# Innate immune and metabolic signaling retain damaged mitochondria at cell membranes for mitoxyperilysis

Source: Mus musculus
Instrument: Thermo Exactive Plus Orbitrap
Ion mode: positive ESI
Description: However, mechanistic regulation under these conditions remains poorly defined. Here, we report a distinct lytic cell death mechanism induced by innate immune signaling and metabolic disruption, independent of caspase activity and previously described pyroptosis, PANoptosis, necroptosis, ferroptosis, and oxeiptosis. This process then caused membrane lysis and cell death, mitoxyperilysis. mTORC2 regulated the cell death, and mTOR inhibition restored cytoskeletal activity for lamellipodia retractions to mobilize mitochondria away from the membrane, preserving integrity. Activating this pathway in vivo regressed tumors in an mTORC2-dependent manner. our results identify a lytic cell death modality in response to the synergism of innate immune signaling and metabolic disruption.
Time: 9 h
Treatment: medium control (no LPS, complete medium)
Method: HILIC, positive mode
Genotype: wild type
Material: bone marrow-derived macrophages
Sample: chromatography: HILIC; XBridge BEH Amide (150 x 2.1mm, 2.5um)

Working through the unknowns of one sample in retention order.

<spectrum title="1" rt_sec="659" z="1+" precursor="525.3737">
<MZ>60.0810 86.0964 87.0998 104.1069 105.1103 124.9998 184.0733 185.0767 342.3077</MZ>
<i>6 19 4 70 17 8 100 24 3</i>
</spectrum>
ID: Ion formula C26H55NO7P+; adduct and structure open. Likely class: Glycerophospholipids. The selected precursor is its M+1 isotope peak. (p = 0.98)

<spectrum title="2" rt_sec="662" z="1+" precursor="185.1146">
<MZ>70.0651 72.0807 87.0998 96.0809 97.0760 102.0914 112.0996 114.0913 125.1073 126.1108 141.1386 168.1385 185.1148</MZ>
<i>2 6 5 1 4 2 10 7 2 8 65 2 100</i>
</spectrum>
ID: Small ions: 114.0913 C6H12NO+.

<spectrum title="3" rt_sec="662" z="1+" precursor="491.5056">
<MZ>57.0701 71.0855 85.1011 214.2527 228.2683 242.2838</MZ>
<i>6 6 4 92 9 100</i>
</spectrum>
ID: Small ions: 71.0855 C5H11+, 57.0701 C4H9+.

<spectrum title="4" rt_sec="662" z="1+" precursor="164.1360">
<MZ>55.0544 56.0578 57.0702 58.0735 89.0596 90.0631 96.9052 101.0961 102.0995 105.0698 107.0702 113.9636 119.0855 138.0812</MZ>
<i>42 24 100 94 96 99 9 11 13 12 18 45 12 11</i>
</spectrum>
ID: No confident match or formula.

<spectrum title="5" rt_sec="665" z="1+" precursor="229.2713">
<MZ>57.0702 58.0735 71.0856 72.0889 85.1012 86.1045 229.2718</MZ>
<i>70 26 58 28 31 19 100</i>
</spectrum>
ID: Ion formula C15H34N+; adduct and structure open. Likely class: Organonitrogen compounds. The selected precursor is its M+1 isotope peak. (p = 0.98)

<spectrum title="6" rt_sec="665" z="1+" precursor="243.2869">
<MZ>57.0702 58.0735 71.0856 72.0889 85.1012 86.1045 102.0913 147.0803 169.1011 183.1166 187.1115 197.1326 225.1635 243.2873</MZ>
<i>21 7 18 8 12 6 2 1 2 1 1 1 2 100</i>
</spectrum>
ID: Ion formula C16H36N+; adduct and structure open. Likely class: Organonitrogen compounds. The selected precursor is its M+1 isotope peak. (p = 0.98)

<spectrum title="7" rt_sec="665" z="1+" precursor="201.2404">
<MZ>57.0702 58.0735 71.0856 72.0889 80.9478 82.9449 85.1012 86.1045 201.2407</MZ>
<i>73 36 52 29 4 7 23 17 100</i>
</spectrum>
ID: Ion formula C13H30N+; adduct and structure open. Likely class: Organonitrogen compounds. The selected precursor is its M+1 isotope peak. (p = 0.98)

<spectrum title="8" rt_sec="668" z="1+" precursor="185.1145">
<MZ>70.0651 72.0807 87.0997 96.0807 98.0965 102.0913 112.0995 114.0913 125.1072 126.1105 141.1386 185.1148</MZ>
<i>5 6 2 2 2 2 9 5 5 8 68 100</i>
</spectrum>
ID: Small ions: 125.1072 C7H13N2+, 114.0913 C6H12NO+.

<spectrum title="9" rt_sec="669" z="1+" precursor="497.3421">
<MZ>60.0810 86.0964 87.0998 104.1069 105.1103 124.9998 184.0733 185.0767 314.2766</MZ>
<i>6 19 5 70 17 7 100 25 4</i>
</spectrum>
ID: Ion formula C24H51NO7P+; adduct and structure open. Likely class: Glycerophospholipids. The selected precursor is its M+1 isotope peak. (p = 0.98)

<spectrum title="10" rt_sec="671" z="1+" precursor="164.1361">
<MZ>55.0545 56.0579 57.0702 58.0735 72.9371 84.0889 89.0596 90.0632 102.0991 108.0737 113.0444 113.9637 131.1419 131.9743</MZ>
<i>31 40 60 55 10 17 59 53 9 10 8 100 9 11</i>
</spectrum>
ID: Mass differences fit C4H8 to 108.0737.

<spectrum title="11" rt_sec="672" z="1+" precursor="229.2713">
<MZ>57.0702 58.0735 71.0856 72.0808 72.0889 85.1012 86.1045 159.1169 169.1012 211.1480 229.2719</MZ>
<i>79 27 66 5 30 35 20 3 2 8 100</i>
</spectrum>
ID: Ion formula C15H34N+; adduct and structure open. Likely class: Organonitrogen compounds. The selected precursor is its M+1 isotope peak. (p = 0.98)

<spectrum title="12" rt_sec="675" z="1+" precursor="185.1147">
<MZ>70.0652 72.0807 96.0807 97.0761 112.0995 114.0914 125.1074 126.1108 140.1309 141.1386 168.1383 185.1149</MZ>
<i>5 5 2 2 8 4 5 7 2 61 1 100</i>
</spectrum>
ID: Small ions: 125.1074 C7H13N2+, 114.0914 C6H12NO+.

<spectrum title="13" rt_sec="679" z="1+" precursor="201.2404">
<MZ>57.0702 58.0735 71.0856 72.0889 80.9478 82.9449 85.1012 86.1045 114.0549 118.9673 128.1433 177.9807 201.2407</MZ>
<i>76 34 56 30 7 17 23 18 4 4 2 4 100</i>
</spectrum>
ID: Ion formula C13H30N+; adduct and structure open. Likely class: Organonitrogen compounds. The selected precursor is its M+1 isotope peak. (p = 0.98)

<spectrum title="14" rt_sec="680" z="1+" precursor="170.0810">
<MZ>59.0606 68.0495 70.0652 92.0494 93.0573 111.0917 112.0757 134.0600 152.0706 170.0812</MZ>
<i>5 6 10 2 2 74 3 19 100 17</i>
<annotation>"" "C4H6N+ loss of C4H6O3" "C4H8N+ loss of C4H4O3" "" "" "" "" "C8H8NO+ loss of 2 H2O" "C8H10NO2+ loss of H2O" "C8H12NO3+ precursor"</annotation>
</spectrum>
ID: [M+H]+ of C8H11NO3, probably pyridoxine, Cc1ncc(CO)c(CO)c1O. Likely class: Pyridines and derivatives. (p = 0.89).
Structure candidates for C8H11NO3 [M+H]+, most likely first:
- pyridoxine, Cc1ncc(CO)c(CO)c1O: 0.89
- other: 0.11

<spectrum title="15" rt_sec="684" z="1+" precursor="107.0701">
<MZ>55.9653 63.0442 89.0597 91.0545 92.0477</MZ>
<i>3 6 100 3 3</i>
<annotation>"" "C2H7O2+ loss of C2H4O" "C4H9O2+ loss of H2O" "" ""</annotation>
</spectrum>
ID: [M+H]+ of C4H10O3; a weak lead is Diethylene glycol, OCCOCCO or something close to it. Likely class: Organooxygen compounds. (p = 0.52).
Structure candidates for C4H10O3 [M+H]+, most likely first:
- Diethylene glycol, OCCOCCO: 0.47
- other: 0.53

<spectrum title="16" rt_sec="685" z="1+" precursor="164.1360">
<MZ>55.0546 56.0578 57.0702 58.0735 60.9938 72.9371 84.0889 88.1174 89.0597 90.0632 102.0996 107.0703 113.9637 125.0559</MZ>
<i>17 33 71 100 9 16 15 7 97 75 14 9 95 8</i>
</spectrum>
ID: No annotation.

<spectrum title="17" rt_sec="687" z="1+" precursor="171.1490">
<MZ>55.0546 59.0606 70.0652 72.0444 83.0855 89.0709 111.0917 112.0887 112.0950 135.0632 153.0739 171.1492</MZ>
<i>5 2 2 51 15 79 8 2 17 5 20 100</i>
<annotation>"C4H7+ loss of C5H12N2O" "" "" "C3H6NO+ loss of C6H13N" "C6H11+ loss of C3H8N2O" "C3H9N2O+ loss of C6H10" "C6H11N2+ loss of C3H8O" "" "" "" "" "C9H19N2O+ precursor"</annotation>
</spectrum>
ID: Likely formula C9H18N2O ([M+H]+, ion C9H19N2O+). (p = 0.89).
Structure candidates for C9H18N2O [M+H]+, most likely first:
- 3-Cyclohexyl-1,1-dimethylurea, CN(C)C(=O)NC1CCCCC1: 0.28
- other: 0.72

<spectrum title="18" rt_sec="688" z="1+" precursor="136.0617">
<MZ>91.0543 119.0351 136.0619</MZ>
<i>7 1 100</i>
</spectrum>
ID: Ion formula C5H6N5+; adduct and structure open. This scan alone may not settle the call.

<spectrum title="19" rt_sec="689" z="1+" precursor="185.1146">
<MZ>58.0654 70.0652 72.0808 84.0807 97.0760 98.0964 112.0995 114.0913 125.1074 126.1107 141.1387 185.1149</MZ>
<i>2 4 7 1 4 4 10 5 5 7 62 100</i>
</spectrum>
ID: Small ions: 125.1074 C7H13N2+, 114.0913 C6H12NO+.

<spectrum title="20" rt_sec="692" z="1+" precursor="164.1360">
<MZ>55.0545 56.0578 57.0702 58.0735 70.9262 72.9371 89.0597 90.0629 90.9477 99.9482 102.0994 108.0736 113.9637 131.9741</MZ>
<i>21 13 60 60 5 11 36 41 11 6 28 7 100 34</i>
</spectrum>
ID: Not annotated.

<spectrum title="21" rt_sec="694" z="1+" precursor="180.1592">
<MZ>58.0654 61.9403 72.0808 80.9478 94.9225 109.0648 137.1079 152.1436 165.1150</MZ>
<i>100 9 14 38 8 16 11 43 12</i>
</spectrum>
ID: Unassigned.

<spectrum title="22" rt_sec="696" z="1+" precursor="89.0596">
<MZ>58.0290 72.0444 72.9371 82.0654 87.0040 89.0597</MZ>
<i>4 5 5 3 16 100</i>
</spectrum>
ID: Best ion formula, uncertain: C4H9O2+. Another ion of the same compound would help confirm this.

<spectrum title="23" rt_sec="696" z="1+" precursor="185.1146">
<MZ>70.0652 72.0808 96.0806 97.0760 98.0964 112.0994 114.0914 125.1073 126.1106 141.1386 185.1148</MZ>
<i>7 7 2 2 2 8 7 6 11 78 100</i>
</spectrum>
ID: Small ions: 125.1073 C7H13N2+, 114.0914 C6H12NO+.

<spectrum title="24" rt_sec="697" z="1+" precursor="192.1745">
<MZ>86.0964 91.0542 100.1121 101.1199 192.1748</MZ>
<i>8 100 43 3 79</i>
<annotation>"C5H12N+ loss of C8H10" "C7H7+ benzyl/tropylium" "C6H14N+ loss of C7H8" "" "C13H22N+ precursor"</annotation>
</spectrum>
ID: [M]+ of C13H22N, probably Benzyl-triethylammonium, CC[N+](CC)(CC)Cc1ccccc1. (p = 0.74).
Structure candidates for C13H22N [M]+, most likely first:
- Benzyl-triethylammonium, CC[N+](CC)(CC)Cc1ccccc1: 0.74
- other: 0.26

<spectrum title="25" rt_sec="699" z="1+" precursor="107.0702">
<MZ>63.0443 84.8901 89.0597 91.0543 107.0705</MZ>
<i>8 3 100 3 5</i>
<annotation>"C2H7O2+ loss of C2H4O" "" "C4H9O2+ loss of H2O" "" "C4H11O3+ precursor"</annotation>
</spectrum>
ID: [M+H]+ of C4H10O3; a weak lead is Diethylene glycol, OCCOCCO or something close to it. Likely class: Organooxygen compounds. (p = 0.52).
Structure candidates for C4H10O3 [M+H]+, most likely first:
- Diethylene glycol, OCCOCCO: 0.47
- other: 0.53

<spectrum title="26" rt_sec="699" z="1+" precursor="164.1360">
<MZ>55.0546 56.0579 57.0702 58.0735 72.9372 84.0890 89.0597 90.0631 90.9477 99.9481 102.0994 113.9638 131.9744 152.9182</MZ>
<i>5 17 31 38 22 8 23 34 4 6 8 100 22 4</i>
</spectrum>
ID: Not annotated.

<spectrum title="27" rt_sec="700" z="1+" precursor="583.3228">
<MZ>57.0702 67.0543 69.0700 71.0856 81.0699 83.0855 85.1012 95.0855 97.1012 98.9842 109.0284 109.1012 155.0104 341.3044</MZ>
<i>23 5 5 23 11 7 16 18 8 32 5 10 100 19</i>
<annotation>"C4H9+" "C5H7+" "C5H9+" "C5H11+" "C6H9+" "C6H11+" "C6H13+" "C7H11+" "C7H13+" "H4O4P+" "C6H5O2+" "C8H13+" "C3H8O5P+" "C21H41O3+"</annotation>
</spectrum>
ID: A weak lead: LPI 18:0, C27H53O12P, [M+H-H2O]+. (p = 0.52)

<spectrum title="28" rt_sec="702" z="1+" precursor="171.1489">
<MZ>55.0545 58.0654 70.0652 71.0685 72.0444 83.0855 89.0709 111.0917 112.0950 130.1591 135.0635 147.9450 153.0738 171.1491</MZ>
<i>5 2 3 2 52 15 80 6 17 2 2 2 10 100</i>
<annotation>"C4H7+ loss of C5H12N2O" "" "" "" "C3H6NO+ loss of C6H13N" "C6H11+ loss of C3H8N2O" "C3H9N2O+ loss of C6H10" "C6H11N2+ loss of C3H8O" "" "" "" "" "" "C9H19N2O+ precursor"</annotation>
</spectrum>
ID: Likely formula C9H18N2O ([M+H]+, ion C9H19N2O+). (p = 0.89).
Structure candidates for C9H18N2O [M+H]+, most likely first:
- 3-Cyclohexyl-1,1-dimethylurea, CN(C)C(=O)NC1CCCCC1: 0.28
- other: 0.72

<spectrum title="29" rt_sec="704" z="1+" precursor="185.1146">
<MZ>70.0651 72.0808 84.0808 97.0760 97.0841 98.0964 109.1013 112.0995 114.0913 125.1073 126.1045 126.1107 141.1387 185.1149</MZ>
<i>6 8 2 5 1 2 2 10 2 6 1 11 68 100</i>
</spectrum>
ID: Small ions: 125.1073 C7H13N2+.
